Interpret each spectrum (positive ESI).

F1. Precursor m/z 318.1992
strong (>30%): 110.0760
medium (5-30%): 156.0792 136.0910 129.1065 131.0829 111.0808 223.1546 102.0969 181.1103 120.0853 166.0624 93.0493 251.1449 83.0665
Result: Tentative composition C14H28N3O5+. A better scan would help confirm this. Some main peaks are unassigned, so the spectrum may be mixed. Elutes at 3.0 min.

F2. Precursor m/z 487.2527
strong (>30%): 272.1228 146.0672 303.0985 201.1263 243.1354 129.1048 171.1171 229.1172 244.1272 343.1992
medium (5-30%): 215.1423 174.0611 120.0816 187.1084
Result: Fragments with one fitting formula: 171.1171 C13H15+, 120.0816 C8H10N+. Often a marker: 120.0816 (phenylalanine immonium); isomers are possible. Elutes at 3.0 min.

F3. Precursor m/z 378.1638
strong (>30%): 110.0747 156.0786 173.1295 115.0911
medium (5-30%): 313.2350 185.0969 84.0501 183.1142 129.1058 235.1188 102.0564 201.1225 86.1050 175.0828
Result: Tentative composition C18H24N3O6+. Another ion of the same compound would help confirm this. Elutes at 3.0 min.

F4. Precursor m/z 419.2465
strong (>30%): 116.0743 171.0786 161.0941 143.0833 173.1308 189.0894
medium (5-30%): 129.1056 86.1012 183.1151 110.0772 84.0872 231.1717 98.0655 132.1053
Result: The ion is C18H35N4O7+. A better scan would help confirm this. Elutes at 3.0 min.

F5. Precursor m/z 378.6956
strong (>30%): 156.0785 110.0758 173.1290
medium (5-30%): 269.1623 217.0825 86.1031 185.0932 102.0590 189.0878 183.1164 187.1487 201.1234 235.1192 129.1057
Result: Unknown. Elutes at 3.0 min.

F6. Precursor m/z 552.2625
strong (>30%): 129.1047 187.1082 [C8H15N2O3+] 240.1322 235.1061 [C10H16N2NaO3+] 294.1814
medium (5-30%): 203.1071 [C13H15O2+] 120.0844 166.0897 102.0588 304.1494 [C10H23N3NaO6+] 130.1091 186.0901 [C10H13NNaO+] 171.1152 187.1445 [C9H19N2O2+]
Result: Tentative composition C23H39N5NaO9+. Another ion of the same compound would help confirm this. Elutes at 3.0 min.

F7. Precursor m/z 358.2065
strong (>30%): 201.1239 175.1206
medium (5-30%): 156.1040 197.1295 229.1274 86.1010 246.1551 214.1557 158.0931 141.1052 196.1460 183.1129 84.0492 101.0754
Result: Fragments with one fitting formula: 158.0931 C6H12N3O2+. Elutes at 3.0 min.

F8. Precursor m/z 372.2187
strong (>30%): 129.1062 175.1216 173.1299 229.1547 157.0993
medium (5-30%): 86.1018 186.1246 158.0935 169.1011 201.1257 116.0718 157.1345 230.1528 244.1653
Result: Fragments with one fitting formula: 157.1345 C8H17N2O+, 116.0718 C5H10NO2+. Elutes at 3.0 min.

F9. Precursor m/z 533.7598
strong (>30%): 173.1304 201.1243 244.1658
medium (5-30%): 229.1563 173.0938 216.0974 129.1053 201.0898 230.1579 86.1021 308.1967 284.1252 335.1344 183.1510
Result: No confident match or formula. Elutes at 3.0 min.

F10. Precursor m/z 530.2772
strong (>30%): 229.1553 [C11H21N2O3+] 129.1057 231.0961 187.1097 203.1016 173.1295 [C8H17N2O2+] 244.1662 [C11H22N3O3+] 230.0788 [C8H12N3O5+] 173.0921 [C7H13N2O3+] 211.1440 [C9H17N5O+•] 183.1520
medium (5-30%): 230.1534 [C13H18N4+•] 242.1497 240.1344 [C11H18N3O3+]
Result: Likely formula C23H39N5O9 ([M+H]+, ion C23H40N5O9+). Class: Polypeptides. A better scan would help confirm this. Elutes at 3.0 min.

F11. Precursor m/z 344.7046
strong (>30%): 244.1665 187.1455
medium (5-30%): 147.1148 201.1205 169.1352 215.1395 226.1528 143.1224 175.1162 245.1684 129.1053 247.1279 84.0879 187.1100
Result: Unassigned. Elutes at 3.0 min.

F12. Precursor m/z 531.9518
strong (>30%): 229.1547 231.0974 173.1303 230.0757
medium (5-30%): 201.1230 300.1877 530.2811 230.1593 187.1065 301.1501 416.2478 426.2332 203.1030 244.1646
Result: Not annotated. Elutes at 3.1 min.

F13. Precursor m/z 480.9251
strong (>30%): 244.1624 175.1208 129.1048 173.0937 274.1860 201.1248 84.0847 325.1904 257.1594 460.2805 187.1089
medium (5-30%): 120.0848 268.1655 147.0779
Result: Not annotated. Elutes at 3.1 min.

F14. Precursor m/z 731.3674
strong (>30%): 230.1136 398.2006
medium (5-30%): 136.0776 731.3760 [C34H51N8O10+ precursor] 502.2643 [C20H36N7O8+] 389.1813 334.1784 231.1177 169.1002 399.2108 561.2733 187.1091 [C8H15N2O3+] 503.2682 431.2251
Result: Tentative composition C34H51N8O10+. Elutes at 3.1 min.

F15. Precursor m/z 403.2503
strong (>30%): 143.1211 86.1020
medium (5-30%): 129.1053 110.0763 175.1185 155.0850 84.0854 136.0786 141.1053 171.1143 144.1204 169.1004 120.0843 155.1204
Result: Tentative composition C18H35N4O6+. A better scan would help confirm this. Some main peaks are unassigned, so the spectrum may be mixed. Elutes at 3.1 min.

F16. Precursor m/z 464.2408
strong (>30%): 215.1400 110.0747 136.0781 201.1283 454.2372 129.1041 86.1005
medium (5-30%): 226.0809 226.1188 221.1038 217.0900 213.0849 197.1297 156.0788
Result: Unassigned. Elutes at 3.1 min.

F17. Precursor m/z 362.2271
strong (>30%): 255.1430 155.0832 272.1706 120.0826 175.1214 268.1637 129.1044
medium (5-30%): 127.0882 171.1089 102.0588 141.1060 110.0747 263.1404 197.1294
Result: Unknown. Elutes at 3.2 min.

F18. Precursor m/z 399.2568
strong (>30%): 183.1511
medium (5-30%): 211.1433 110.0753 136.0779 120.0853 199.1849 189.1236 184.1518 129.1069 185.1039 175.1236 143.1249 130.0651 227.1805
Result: The ion is C19H35N4O5+. A better scan would help confirm this. Some main peaks are unassigned, so the spectrum may be mixed. Elutes at 3.2 min.

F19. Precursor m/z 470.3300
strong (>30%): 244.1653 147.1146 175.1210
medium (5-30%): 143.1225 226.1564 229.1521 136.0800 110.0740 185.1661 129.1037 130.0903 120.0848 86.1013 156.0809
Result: Fragments with one fitting formula: 156.0809 C11H10N+. Elutes at 3.2 min.

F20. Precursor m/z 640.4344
strong (>30%): 244.1654 284.1952 [C9H26N5O5+] 171.1144 [C8H15N2O2+] 640.4358 [C31H58N7O7+ precursor]
medium (5-30%): 245.1676 285.1975 147.1149 143.1202 357.2459 [C12H33N6O6+] 226.1560 [C11H20N3O2+] 272.1577 [C7H22N5O6+] 129.1065 239.1750 86.1009
Result: Likely formula C31H57N7O7 ([M+H]+, ion C31H58N7O7+). Elutes at 3.2 min.

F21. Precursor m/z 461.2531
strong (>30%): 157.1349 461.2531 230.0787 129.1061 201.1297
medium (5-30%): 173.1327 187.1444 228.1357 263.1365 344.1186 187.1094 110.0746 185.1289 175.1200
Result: Fragments with one fitting formula: 173.1327 C13H17+, 157.1349 C8H17N2O+. Elutes at 3.2 min.

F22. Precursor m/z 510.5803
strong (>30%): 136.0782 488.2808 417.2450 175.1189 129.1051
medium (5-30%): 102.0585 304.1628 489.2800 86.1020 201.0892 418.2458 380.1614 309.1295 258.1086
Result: Not annotated. Elutes at 3.2 min.

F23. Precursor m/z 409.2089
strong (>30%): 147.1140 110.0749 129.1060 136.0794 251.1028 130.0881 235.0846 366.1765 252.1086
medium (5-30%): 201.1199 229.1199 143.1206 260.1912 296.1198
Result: Tentative composition C24H29N2O4+. Some main peaks are unassigned, so the spectrum may be mixed. Elutes at 3.2 min.

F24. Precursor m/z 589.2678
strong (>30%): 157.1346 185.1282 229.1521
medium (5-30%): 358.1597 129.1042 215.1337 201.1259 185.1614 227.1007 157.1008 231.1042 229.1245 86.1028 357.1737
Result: Fragments with one fitting formula: 157.1346 C8H17N2O+. Elutes at 3.2 min.

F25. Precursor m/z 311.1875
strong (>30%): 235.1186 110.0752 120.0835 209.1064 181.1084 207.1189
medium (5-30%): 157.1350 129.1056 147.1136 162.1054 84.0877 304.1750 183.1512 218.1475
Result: No confident match or formula. Elutes at 3.2 min.

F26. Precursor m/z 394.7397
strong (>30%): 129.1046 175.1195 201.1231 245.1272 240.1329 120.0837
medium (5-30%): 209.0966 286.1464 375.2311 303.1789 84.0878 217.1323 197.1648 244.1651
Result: Not annotated. Elutes at 3.2 min.

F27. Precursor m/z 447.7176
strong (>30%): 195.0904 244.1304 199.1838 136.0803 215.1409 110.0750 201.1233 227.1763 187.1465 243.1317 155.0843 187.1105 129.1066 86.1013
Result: Unassigned. Elutes at 3.2 min.

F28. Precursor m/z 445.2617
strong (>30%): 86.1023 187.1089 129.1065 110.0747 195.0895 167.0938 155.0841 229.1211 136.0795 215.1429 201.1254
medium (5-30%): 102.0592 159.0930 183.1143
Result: Tentative composition C20H37N4O7+. A better scan would help confirm this. Elutes at 3.3 min.

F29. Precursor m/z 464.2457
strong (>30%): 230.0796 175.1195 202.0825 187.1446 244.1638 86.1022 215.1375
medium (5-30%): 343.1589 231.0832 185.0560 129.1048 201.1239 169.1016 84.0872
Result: Fragments with one fitting formula: 169.1016 C13H13+. Elutes at 3.3 min.

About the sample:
Organism: Mus musculus
Mass spectrometer: maXis 4G
Sample metadata: extract: methanol-water (7:3); material: jejunum; treatment: PLT bile acid gavage
Project: Bile acids gavage experiment
